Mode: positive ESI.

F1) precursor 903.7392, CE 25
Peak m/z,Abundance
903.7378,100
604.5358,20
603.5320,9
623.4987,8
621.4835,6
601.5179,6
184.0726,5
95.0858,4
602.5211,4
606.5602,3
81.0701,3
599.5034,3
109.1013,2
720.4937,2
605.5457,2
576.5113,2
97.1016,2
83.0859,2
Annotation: Composition C57H100NaO6+; not identified further. Likely class: Glycerolipids. Confidence 0.93. Eluted at 200 s.
Peak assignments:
- 81.0701 C6H9+
- 83.0859 C6H11+
- 95.0858 C7H11+
- 97.1016 C7H13+
- 109.1013 C8H13+
- 184.0726 C9H12O4+•
- 603.5320 C37H72NaO4+
- 621.4835 C39H66NaO4+
- 903.7378 precursor

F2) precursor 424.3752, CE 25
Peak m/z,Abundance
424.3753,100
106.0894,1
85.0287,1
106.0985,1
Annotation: Composition C24H51NNaO3+; not identified further. Another ion of the same compound would help confirm this. Eluted at 151 s.

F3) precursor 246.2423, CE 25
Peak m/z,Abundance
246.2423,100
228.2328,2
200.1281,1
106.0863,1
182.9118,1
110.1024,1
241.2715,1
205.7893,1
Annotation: Composition C14H32NO2+; not identified further. Eluted at 224 s.

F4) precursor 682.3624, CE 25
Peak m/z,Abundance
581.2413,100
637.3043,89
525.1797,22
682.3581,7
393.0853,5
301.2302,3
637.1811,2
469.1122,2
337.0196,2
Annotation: Ranked ion formulas (unconfirmed): C35H58NO8P2+ 0.46. Eluted at 136 s.

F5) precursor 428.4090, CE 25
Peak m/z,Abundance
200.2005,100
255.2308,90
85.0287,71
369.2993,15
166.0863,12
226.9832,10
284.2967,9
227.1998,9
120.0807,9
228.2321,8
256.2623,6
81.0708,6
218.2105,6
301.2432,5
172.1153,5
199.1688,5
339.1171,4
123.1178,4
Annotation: Low-mass fragments fit 120.0807 C8H10N+, 85.0287 C4H5O2+, 81.0708 C6H9+. Eluted at 189 s.

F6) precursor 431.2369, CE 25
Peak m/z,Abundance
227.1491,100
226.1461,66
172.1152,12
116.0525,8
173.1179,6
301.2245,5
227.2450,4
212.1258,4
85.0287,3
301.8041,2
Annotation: Low-mass fragments fit 173.1179 C9H17O3+. Eluted at 159 s.

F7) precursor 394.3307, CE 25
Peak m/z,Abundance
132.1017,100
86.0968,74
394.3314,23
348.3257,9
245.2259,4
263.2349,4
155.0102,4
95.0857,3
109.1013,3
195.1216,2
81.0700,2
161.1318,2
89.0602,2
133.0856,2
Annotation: Tentatively the lipid FA 18:2 amide of leucine (C24H43NO3, [M+H]+). Confidence 0.65. Eluted at 182 s.
Peak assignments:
- 86.0968 C5H12N+
- 132.1017 C6H14NO2+
- 245.2259 C18H29+
- 348.3257 C23H42NO+
- 394.3314 precursor

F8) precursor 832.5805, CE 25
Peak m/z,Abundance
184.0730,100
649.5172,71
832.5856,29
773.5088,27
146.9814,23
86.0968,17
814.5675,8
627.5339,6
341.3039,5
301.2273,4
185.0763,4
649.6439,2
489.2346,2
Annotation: Tentative composition C46H84NNaO8P+. Likely class: Glycerophospholipids. Confidence 0.61. Eluted at 208 s.
Peak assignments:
- 86.0968 C5H12N+
- 146.9814 C2H5NaO4P+
- 773.5088 C43H75NaO8P+
- 832.5856 precursor

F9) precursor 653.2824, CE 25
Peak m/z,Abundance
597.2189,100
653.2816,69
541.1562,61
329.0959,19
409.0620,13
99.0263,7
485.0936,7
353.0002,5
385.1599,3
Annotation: Ranked ion formulas (unconfirmed): C23H50N4O13PS+ 0.21. Eluted at 192 s.

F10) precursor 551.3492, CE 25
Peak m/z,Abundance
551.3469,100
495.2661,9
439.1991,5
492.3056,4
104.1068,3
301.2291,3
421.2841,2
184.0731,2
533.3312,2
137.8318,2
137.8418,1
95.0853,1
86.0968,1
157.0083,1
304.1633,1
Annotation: Low-mass fragments fit 104.1068 C5H14NO+, 95.0853 C7H11+, 86.0968 C5H12N+. Eluted at 214 s.

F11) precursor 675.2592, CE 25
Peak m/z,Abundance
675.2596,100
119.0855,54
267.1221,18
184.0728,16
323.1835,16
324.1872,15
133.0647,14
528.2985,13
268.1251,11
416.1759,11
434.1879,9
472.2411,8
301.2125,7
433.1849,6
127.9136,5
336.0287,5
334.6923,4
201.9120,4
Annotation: C33H50KO8P2+; most likely C33H50O8P2 as [M+K]+. No structure assigned. Another ion of the same compound would help confirm this. Confidence 0.70. Eluted at 136 s.
Peak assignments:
- 119.0855 C9H11+
- 133.0647 C9H9O+
- 184.0728 C9H12O4+•
- 267.1221 C14H19O5+
- 268.1251 C21H16+•
- 324.1872 C25H24+•
- 528.2985 C31H45O5P+•
- 675.2596 precursor

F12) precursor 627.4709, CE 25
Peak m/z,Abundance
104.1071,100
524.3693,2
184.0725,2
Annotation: Ranked ion formulas (unconfirmed): C38H63N2O5+ 0.35. Low-mass fragments fit 104.1071 C5H14NO+. Eluted at 164 s.

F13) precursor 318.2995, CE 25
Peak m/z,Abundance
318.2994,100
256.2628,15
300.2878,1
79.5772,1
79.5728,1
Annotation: Composition C18H40NO3+; not identified further. Likely class: Organonitrogen compounds. Confidence 1.00. Eluted at 140 s.
Peak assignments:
- 256.2628 C16H34NO+
- 318.2994 precursor

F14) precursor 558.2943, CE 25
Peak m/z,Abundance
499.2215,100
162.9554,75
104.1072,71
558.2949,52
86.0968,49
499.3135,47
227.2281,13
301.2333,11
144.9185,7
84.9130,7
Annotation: Likely the lipid LPC 18:2 (C26H50NO7P, [M+K]+). Confidence 0.78. Eluted at 212 s.
Peak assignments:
- 86.0968 C5H12N+
- 104.1072 C5H14NO+
- 162.9554 C2H5KO4P+
- 499.2215 C23H41KO7P+
- 558.2949 precursor

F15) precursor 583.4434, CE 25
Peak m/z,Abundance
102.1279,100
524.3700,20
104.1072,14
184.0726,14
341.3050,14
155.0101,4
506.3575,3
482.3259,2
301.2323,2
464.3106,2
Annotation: Ranked ion formulas (unconfirmed): C29H64N2O7P+ 0.67. Assuming C29H64N2O7P+: fragments: 524.3700 C26H55NO7P+, 341.3050 C21H41O3+, 184.0726 C5H15NO4P+, 104.1072 C5H14NO+, 102.1279 C6H16N+. Eluted at 177 s.

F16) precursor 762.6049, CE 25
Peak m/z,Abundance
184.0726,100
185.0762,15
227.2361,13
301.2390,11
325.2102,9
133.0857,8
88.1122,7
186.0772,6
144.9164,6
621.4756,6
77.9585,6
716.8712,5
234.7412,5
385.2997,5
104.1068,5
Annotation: Low-mass fragments fit 104.1068 C5H14NO+, 88.1122 C5H14N+. Eluted at 148 s.

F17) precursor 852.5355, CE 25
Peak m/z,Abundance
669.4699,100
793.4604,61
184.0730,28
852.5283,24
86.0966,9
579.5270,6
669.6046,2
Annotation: Tentative composition C46H79NO11P+. Another ion of the same compound would help confirm this. Confidence 0.53. Eluted at 215 s.
Peak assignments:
- 86.0966 C5H12N+
- 184.0730 C5H15NO4P+
- 669.4699 C34H70O10P+

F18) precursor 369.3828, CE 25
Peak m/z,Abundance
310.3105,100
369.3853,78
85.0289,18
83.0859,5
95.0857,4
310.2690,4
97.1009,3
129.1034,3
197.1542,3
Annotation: Tentatively 3-(heptadecanoylamino)propyl-trimethylazanium, CCCCCCCCCCCCCCCCC(=O)NCCC[N+](C)(C)C or a related isomer (C23H49N2O, [M]+). Confidence 0.52. Eluted at 166 s.
Peak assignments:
- 83.0859 C6H11+
- 310.3105 C20H40NO+
- 369.3853 precursor
Candidates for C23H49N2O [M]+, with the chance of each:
- 3-(heptadecanoylamino)propyl-trimethylazanium, CCCCCCCCCCCCCCCCC(=O)NCCC[N+](C)(C)C: 0.36
- [4-(hexadecylamino)-4-oxobutyl]-trimethylazanium, CCCCCCCCCCCCCCCCNC(=O)CCC[N+](C)(C)C: 0.10
- 3-[hexadecanoyl(methyl)amino]propyl-trimethylazanium, CCCCCCCCCCCCCCCC(=O)N(C)CCC[N+](C)(C)C: 0.05
- something else: 0.49

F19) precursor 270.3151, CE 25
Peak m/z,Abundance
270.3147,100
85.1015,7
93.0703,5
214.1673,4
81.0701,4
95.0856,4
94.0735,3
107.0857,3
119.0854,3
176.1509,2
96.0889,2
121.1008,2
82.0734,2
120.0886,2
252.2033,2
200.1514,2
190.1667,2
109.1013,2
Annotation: Tentative composition C18H40N+. Eluted at 174 s.

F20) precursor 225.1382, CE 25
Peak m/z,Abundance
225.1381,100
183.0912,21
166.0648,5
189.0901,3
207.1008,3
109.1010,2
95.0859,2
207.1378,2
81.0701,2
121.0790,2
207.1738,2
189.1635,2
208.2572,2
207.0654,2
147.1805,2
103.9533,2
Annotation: Tentative composition C15H17N2+. Confidence 0.67. Eluted at 162 s.
Peak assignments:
- 81.0701 C6H9+
- 95.0859 C7H11+
- 109.1010 C8H13+
- 166.0648 C12H8N+
- 183.0912 C12H11N2+
- 225.1381 precursor

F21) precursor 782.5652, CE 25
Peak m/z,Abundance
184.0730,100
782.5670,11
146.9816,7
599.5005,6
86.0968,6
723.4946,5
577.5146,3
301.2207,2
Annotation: Tentative composition C42H82NNaO8P+. Confidence 0.64. Eluted at 172 s.
Peak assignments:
- 86.0968 C5H12N+
- 146.9816 C2H5NaO4P+
- 599.5005 C37H68NaO4+
- 723.4946 C39H73NaO8P+
- 782.5670 precursor

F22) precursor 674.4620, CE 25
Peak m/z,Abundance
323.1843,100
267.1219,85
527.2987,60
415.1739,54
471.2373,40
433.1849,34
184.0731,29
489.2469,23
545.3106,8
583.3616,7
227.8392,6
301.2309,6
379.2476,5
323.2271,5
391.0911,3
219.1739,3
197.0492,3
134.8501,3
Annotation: [M+NH4]+ of C39H60O8, probably CC(C)(C)c1cc(CCC(=O)OCC(CO)(CO)COC(=O)CCc2cc(C(C)(C)C)c(O)c(C(C)(C)C)c2)cc(C(C)(C)C)c1O. Likely class: Benzene and substituted derivatives. Confidence 0.75. Eluted at 141 s.
Peak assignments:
- 184.0731 C9H12O4+•
- 267.1219 C14H19O5+
- 323.1843 C18H27O5+
- 379.2476 C22H35O5+
- 433.1849 C23H29O8+
- 489.2469 C27H37O8+
- 545.3106 C31H45O8+
Candidates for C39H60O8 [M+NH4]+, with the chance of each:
- CC(C)(C)c1cc(CCC(=O)OCC(CO)(CO)COC(=O)CCc2cc(C(C)(C)C)c(O)c(C(C)(C)C)c2)cc(C(C)(C)C)c1O: 0.75
- something else: 0.25

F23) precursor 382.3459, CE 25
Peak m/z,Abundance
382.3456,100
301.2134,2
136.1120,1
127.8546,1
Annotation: Tentative composition C27H44N+. A better scan would help confirm this. Eluted at 185 s.

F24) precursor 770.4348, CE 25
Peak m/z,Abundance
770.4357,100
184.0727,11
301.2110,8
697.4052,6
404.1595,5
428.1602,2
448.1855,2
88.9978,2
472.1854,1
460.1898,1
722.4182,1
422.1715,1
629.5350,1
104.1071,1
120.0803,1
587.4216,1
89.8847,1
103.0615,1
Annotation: Low-mass fragments fit 120.0803 C8H10N+, 104.1071 C5H14NO+. Eluted at 185 s.

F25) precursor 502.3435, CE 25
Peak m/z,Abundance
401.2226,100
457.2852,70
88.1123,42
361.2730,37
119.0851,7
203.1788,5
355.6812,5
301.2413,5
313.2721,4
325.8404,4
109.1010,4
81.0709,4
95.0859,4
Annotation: Low-mass fragments fit 119.0851 C9H11+, 88.1123 C5H14N+. The spectrum may be mixed. Eluted at 225 s.

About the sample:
Species: Mus musculus
Instrument: Thermo Q Exactive Plus Orbitrap
Run details: genotype: wild type; material: liver; treatment: 24 h fasting, no NAC; method: positive mode, reversed phase C18; chromatography: Reversed phase; ACQUITY UPLC CSH C18 (100 x 2.1mm,1.7um)
Data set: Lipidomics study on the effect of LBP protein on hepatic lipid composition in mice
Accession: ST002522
